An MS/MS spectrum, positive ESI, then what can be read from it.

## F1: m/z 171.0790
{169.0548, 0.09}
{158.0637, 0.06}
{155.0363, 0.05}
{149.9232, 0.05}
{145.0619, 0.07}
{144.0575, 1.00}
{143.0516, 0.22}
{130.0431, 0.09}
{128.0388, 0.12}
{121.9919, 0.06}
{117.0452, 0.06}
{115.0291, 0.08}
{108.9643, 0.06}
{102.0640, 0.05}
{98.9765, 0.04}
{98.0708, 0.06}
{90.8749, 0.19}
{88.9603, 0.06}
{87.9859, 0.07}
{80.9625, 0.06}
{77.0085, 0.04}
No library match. Formula: undetermined. Small ions: 117.0452 C7H5N2+. Retention time: 0.4 min.

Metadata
Organism: Sarcophyton glaucum
Mass spectrometer: maXis
Study design: Extracts of soft corals collected around an island in Indonesia were profiled by LC-MS/MS for molecular networking of diterpenoids such as cembranes. Samples are individual coral colonies plus reference samples, with no experimental intervention.
Method: C18 reverse phase, ESI positive, maXis
Extract: dichloromethane-methanol (1:1)
Material: soft coral, dried
Setting: marine, 5-30 m depth
Title: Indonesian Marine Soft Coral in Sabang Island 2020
